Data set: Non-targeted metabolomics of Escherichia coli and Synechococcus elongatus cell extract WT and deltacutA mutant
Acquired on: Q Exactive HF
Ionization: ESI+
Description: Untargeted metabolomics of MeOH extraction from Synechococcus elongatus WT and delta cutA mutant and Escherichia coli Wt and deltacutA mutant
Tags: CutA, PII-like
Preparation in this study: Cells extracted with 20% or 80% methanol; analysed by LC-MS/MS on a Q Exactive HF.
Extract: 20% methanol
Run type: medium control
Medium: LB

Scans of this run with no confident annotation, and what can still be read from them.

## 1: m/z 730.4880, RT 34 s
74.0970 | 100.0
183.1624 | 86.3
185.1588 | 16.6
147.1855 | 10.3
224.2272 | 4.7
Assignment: By mass alone: 74.0970 C4H12N+. Formula candidates: C42H68NO9+, score 0.37.

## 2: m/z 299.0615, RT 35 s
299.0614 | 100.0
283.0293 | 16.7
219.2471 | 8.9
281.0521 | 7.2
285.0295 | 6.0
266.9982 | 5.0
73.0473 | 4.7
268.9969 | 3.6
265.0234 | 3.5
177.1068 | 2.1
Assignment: Likely metal adduct ion. Estimated probability 0.52.

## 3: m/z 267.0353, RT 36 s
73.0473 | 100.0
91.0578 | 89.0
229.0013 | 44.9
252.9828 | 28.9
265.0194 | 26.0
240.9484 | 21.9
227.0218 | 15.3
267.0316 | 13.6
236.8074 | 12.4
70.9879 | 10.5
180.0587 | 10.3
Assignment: Likely siloxane background ion. This scan alone may not settle the call. Estimated probability 0.93.

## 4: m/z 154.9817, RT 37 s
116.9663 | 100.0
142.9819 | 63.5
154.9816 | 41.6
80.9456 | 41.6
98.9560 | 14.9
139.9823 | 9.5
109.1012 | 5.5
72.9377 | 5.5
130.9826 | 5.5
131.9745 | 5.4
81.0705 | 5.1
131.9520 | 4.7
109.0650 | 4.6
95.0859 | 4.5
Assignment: Likely inorganic or metal-containing ion. Estimated probability 0.80.

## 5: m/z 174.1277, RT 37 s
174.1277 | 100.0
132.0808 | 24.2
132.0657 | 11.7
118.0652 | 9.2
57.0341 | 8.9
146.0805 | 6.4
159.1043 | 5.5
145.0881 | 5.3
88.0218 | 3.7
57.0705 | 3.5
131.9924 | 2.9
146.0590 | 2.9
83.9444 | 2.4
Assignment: Precursor loses C3H6 to 132.0808, C4H8 to 118.0652. Fragment formulas: 132.0808 C9H10N+, 118.0652 C8H8N+, 57.0705 C4H9+. Likely 2,2,4-Trimethyl-1,2-dihydroquinoline, CC1=CC(C)(C)Nc2ccccc21 (C12H15N, [M+H]+). Estimated probability 0.81.
Chance of each structure for C12H15N [M+H]+: 0.81 2,2,4-Trimethyl-1,2-dihydroquinoline, CC1=CC(C)(C)Nc2ccccc21; 0.19 other

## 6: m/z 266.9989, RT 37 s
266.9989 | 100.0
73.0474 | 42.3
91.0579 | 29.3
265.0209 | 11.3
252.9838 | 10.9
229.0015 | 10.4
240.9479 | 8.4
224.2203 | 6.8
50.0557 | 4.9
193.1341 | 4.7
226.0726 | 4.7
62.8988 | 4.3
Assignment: Likely metal adduct ion. Estimated probability 0.59.

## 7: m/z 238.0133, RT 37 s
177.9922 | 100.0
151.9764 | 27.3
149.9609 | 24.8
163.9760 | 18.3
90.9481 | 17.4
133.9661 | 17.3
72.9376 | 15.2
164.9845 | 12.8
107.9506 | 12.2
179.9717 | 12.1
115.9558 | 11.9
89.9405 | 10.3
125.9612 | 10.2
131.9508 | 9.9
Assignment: Likely inorganic or metal-containing ion. Estimated probability 0.80.

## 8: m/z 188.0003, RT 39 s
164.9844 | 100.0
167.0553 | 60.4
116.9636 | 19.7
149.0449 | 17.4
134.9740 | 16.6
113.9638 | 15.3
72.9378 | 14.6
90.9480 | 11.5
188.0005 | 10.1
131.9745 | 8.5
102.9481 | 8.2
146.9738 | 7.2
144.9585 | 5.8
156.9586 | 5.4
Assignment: Likely inorganic or metal-containing ion. Estimated probability 0.80.

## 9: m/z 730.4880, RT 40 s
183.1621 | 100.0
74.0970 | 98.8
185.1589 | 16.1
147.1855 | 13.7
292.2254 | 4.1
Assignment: By mass alone: 74.0970 C4H12N+. Formula candidates: C42H68NO9+, score 0.40.

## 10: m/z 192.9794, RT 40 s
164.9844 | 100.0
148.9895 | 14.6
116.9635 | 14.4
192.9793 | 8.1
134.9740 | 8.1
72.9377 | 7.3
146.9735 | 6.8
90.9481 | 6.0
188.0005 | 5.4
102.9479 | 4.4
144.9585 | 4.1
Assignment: Likely inorganic or metal-containing ion. Estimated probability 0.80.

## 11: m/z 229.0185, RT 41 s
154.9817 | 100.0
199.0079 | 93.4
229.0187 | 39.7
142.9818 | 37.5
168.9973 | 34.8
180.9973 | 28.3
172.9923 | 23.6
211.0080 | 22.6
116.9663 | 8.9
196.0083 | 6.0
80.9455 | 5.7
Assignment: Precursor loses H2O to 211.0080, CH2O to 199.0079, C2H4O2 to 168.9973.

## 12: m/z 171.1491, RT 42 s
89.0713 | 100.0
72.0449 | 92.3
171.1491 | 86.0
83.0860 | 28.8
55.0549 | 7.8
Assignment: Fragments: 89.0713 C3H9N2O+, 83.0860 C6H11+, 72.0449 C3H6NO+. C9H19N2O+; most likely C9H18N2O as [M+H]+. No structure assigned. Estimated probability 0.90.
Chance of each structure for C9H18N2O [M+H]+: 0.28 3-Cyclohexyl-1,1-dimethylurea, CN(C)C(=O)NC1CCCCC1; 0.72 other

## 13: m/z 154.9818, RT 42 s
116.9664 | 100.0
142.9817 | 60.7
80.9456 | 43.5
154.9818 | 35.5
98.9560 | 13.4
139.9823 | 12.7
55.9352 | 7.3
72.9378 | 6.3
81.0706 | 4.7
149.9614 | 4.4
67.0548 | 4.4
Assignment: Likely inorganic or metal-containing ion. Estimated probability 0.80.

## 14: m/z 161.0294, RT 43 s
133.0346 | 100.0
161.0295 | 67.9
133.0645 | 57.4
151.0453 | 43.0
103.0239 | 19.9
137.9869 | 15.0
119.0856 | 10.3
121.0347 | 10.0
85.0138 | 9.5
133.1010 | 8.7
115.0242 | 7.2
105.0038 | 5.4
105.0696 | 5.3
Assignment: Reads as magnesium adduct ion (MgC4H9O5+). This scan alone may not settle the call. Estimated probability 0.92.

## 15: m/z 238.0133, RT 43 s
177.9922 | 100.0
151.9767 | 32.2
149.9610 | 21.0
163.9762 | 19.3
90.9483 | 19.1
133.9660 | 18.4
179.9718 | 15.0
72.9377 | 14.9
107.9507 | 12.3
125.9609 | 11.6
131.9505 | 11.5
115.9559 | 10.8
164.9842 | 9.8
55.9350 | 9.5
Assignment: Likely inorganic or metal-containing ion. Estimated probability 0.80.

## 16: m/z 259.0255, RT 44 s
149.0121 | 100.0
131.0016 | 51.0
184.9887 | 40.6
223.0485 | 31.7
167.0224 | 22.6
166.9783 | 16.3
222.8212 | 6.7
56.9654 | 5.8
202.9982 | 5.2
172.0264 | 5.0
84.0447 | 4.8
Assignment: Likely metal adduct ion. Estimated probability 0.63.

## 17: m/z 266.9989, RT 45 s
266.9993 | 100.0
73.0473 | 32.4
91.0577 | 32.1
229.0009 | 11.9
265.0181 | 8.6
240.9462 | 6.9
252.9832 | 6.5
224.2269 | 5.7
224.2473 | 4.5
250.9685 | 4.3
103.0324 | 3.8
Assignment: Likely metal adduct ion. Estimated probability 0.59.

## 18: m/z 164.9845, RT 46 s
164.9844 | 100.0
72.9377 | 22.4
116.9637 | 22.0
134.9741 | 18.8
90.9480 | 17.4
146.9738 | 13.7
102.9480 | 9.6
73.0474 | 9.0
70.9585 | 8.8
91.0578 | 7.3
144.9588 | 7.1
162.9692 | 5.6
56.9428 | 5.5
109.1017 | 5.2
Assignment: Likely inorganic or metal-containing ion. Estimated probability 0.80.

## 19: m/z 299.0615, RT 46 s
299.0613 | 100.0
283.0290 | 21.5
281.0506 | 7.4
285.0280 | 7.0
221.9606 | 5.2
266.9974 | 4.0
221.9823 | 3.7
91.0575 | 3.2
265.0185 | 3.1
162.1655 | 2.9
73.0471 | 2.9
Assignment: Likely metal adduct ion. Estimated probability 0.52.

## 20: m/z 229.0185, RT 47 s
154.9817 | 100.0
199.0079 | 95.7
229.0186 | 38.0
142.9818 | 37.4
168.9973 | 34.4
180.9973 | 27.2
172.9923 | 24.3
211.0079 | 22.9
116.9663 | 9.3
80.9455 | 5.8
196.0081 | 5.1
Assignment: Precursor loses H2O to 211.0079, CH2O to 199.0079, C2H4O2 to 168.9973.

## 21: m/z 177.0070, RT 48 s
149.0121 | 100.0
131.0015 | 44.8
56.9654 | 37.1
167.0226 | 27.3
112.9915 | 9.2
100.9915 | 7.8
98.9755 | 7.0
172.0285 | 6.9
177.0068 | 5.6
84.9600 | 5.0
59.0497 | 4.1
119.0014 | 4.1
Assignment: Reads as calcium adduct ion (CaC4H9O5+). Estimated probability 0.97.

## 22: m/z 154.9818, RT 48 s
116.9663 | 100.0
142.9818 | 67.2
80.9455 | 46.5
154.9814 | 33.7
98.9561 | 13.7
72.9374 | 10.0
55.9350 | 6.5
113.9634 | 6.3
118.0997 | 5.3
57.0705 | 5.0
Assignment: Likely inorganic or metal-containing ion. Estimated probability 0.80.

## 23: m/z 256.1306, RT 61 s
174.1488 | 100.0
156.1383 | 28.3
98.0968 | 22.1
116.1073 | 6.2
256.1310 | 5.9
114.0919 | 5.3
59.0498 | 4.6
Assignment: By mass alone: 174.1488 C9H20NO2+, 156.1383 C9H18NO+, 116.1073 C6H14NO+, 114.0919 C6H12NO+, 98.0968 C6H12N+. Formula candidates: C9H23NO5P+, score 0.17.

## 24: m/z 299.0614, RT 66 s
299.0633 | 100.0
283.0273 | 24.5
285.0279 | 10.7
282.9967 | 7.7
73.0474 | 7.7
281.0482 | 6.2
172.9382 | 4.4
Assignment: Likely metal adduct ion. Estimated probability 0.52.

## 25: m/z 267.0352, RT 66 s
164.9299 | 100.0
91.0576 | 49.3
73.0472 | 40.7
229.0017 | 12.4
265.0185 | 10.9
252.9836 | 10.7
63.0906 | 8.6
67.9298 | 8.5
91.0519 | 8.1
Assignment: Likely siloxane background ion. This scan alone may not settle the call. Estimated probability 0.93.

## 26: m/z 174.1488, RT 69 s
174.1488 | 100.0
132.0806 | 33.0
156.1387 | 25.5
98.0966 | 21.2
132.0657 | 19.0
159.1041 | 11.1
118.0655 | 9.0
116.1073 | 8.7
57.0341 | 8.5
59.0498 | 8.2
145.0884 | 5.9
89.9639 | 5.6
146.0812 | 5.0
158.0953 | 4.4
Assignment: Precursor loses H2O to 156.1387. Main product ions: 156.1387 C9H18NO+, 98.0966 C6H12N+. The ion is C9H20NO2+.

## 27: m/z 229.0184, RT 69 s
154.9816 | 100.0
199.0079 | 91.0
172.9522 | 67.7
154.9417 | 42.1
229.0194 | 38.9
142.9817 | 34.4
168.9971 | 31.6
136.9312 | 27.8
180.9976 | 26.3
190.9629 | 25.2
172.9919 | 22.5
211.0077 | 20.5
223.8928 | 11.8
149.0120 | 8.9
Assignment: Precursor loses H2O to 211.0077, CH2O to 199.0079, C2H4O2 to 168.9971.

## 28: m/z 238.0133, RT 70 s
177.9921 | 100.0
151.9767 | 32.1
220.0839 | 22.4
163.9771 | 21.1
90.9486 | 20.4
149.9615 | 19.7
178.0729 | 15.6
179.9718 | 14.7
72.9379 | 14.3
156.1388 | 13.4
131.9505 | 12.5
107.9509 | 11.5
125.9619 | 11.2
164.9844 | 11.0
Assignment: Likely inorganic or metal-containing ion. Estimated probability 0.80.

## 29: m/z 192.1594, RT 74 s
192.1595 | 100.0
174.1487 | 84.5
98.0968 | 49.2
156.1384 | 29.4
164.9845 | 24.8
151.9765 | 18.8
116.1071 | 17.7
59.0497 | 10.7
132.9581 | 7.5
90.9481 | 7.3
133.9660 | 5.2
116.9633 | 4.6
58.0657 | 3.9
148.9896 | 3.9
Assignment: Precursor loses H2O to 174.1487, 2 H2O to 156.1384. Fragment formulas: 174.1487 C9H20NO2+, 156.1384 C9H18NO+, 116.1071 C6H14NO+, 98.0968 C6H12N+, 59.0497 C3H7O+, 58.0657 C3H8N+. Likely Triisopropanolamine, CC(O)CN(CC(C)O)CC(C)O (C9H21NO3, [M+H]+). Estimated probability 0.73.
Chance of each structure for C9H21NO3 [M+H]+: 0.73 Triisopropanolamine, CC(O)CN(CC(C)O)CC(C)O; 0.05 1-[2-hydroxypropan-2-yl(1-hydroxypropyl)amino]propan-1-ol, CCC(O)N(C(O)CC)C(C)(C)O; 0.22 other
